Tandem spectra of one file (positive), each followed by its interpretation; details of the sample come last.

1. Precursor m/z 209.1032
strong (>30%): 110.0711 [C5H8N3+ (loss of C4H5NO2)] 136.0859 [C7H10N3+ (loss of C2H3NO2)]
medium (5-30%): 209.1014 [precursor] 181.1070 [C8H13N4O+ (loss of CO)] 192.0758 [C9H10N3O2+ (loss of NH3)] 129.1002 175.1196 116.0698 [C5H10NO2+ (loss of C4H3N3)] 112.0836 154.0766 111.0756 158.0892 139.0841
weak (<5%): 137.0889 147.1147 98.0688 163.0854 119.0586 166.0579 130.0896 139.0526 151.0836 196.0834 143.0865 205.1353 96.0798 157.1057 167.0668 183.1487 140.0866 138.1237 182.1069 141.1058 176.0928 204.1318 120.0803
-> Ion formula probably C9H13N4O2+. Observed at 59 s.

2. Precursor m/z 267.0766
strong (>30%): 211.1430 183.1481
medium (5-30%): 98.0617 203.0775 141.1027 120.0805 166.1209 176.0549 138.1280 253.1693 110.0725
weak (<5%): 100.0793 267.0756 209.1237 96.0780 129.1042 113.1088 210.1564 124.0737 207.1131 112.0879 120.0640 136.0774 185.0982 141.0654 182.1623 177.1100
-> Ion formula C10H16N2NaO3S+; adduct and structure open. Another ion of the same compound would help confirm this. Some main peaks are unassigned, so the spectrum may be mixed. Observed at 185 s.

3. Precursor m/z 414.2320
strong (>30%): 155.0810 [C7H11N2O2+] 147.0757 [C5H11N2O3+] 127.0845
medium (5-30%): 130.0499 [C5H8NO3+] 286.1491 [C11H20N5O4+] 260.1594 [C11H22N3O4+] 268.1666 244.1296 [C10H18N3O4+] 240.1678 156.0828 251.1107 268.1421 209.0950 [C15H13O+] 120.0827 414.2361 [precursor] 143.1149 207.1193 171.0772 [C7H11N2O3+] 317.1777 166.0826 [C4H12N3O4+] 253.1156 169.0979 [C8H13N2O2+] 243.1354
weak (<5%): 128.0910 171.1132 [C8H15N2O2+] 101.0689 152.0833 113.0715 159.0785 178.0624 181.0971 148.0761 231.1144 269.1223 110.0734 211.1292
-> Tentatively CC(C)CC(NC(=O)CNC(=O)C1CCCN1)C(=O)NC(CCC(N)=O)C(=O)O or a related isomer (C18H31N5O6, [M+H]+). Class: Polypeptides. Observed at 193 s.
Candidates for C18H31N5O6 [M+H]+, with the chance of each: CC(C)CC(NC(=O)CNC(=O)C1CCCN1)C(=O)NC(CCC(N)=O)C(=O)O (19%); CCC(C)C(NC(=O)CNC(=O)C1CCCN1)C(=O)NC(CCC(N)=O)C(=O)O (in silico) (5%); something else (76%)

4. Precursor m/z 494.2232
strong (>30%): 331.1596 [C13H23N4O6+] 136.0753 [C8H10NO+] 185.0910 [C8H13N2O3+] 234.1086 [C8H16N3O5+] 157.0961 [C7H13N2O2+] 233.1270 [C13H17N2O2+] 145.0596 [C5H9N2O3+]
medium (5-30%): 261.1225 [C14H17N2O3+] 494.2246 [precursor] 147.0778 [C8H9N3+•] 224.1007 332.1594 [C17H22N3O4+] 155.0784 313.1526 171.0751 129.1036 244.0922 [C9H14N3O5+] 127.0862 [C6H11N2O+] 260.1255 110.0707 [C5H8N3+] 187.1060 242.1119 [C10H16N3O4+] 143.0811 [C6H11N2O2+] 455.2298 156.0761 [C6H10N3O2+] 186.0945 216.0967 [C8H14N3O4+] 189.0855 167.0790 235.1194 [C11H15N4O2+] 173.0889 198.1175 197.1031 [C8H13N4O2+] 348.1535 [C17H22N3O5+] 117.0643 427.2372
-> Tentatively CC(NC(=O)CNC(=O)C(CO)NC(=O)C1CCCN1C(=O)C(N)Cc1ccc(O)cc1)C(=O)O or a related isomer (C22H31N5O8, [M+H]+). Observed at 208 s.
Candidates for C22H31N5O8 [M+H]+, with the chance of each: CC(NC(=O)CNC(=O)C(CO)NC(=O)C1CCCN1C(=O)C(N)Cc1ccc(O)cc1)C(=O)O (69%); something else (31%)

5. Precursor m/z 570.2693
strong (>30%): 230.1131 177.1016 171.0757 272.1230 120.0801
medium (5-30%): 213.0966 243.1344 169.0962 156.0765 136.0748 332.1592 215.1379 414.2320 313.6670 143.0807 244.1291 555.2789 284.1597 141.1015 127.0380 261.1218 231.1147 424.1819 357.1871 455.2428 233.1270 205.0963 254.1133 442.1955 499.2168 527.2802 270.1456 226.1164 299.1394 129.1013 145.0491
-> Low-mass fragments fit 171.0757 C7H11N2O3+, 143.0807 C6H11N2O2+, 120.0801 C8H10N+. Often a marker: 120.0801 (phenylalanine immonium); isomers are possible. Observed at 233 s.

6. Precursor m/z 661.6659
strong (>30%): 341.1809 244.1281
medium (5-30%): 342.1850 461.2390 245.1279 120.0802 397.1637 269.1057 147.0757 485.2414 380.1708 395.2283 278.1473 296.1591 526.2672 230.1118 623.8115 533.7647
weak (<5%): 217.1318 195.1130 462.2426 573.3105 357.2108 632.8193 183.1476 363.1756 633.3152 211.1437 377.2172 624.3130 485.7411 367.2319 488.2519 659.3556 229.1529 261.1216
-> Low-mass fragments fit 147.0757 C5H11N2O3+, 120.0802 C8H10N+. Observed at 271 s.

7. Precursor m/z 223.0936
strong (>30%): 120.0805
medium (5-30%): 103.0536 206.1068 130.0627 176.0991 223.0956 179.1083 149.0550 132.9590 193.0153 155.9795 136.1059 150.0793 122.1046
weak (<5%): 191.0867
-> Low-mass fragments fit 120.0805 C8H10N+. Often a marker: 120.0805 (phenylalanine immonium); isomers are possible. Observed at 376 s.

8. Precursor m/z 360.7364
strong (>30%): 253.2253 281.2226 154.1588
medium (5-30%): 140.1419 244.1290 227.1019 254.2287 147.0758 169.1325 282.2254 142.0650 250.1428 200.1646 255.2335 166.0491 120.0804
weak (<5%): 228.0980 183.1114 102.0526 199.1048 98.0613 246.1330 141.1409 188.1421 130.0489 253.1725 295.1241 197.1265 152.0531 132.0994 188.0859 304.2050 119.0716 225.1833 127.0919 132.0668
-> Low-mass fragments fit 154.1588 C10H20N+, 147.0758 C5H11N2O3+, 142.0650 C10H8N+, 120.0804 C8H10N+. Observed at 378 s.

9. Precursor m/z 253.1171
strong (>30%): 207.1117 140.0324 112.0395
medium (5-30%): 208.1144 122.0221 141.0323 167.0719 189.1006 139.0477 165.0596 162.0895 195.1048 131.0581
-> Neutral losses: CH2O2 to 207.1117. Low-mass fragments fit 112.0395 C5H6NO2+. Observed at 474 s.

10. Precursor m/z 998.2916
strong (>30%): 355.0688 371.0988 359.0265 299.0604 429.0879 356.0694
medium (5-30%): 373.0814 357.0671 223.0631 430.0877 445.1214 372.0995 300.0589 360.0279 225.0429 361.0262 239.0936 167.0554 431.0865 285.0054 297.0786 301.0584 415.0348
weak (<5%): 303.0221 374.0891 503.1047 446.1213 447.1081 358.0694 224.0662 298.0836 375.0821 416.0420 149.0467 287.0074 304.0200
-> Likely siloxane background ion. Observed at 596 s.

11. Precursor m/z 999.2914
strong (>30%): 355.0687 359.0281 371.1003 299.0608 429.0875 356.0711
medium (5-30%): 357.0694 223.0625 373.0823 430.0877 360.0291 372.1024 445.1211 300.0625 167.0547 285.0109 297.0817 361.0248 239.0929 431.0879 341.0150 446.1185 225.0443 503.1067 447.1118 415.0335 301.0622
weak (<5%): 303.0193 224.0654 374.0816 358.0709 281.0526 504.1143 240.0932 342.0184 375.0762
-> Likely siloxane background ion. Observed at 597 s.

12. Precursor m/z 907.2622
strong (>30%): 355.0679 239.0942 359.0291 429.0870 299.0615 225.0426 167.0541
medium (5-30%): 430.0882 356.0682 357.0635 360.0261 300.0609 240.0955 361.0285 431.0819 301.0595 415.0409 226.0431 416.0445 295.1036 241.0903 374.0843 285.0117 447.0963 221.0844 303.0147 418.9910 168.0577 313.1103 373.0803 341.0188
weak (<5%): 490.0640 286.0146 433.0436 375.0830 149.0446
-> Likely siloxane background ion. Observed at 613 s.

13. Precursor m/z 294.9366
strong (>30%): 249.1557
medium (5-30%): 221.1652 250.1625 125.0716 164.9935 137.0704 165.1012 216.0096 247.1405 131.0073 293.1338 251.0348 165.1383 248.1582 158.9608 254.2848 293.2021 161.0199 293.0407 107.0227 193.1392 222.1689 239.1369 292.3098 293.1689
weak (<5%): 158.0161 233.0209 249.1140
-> Unassigned. Observed at 756 s.

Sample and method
Sample origin: Cutibacterium acnes
Acquired on: maXis
Study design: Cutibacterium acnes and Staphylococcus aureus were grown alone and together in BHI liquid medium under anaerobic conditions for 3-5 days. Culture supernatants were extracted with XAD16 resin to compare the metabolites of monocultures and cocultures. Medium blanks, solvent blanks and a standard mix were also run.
This injection: setting: anaerobic culture; method: C18 reversed phase, ESI positive, maXis Q-TOF; treatment: monoculture; strain: KPA171202; medium: BHI liquid medium; material: culture supernatant XAD16 extract
Dataset: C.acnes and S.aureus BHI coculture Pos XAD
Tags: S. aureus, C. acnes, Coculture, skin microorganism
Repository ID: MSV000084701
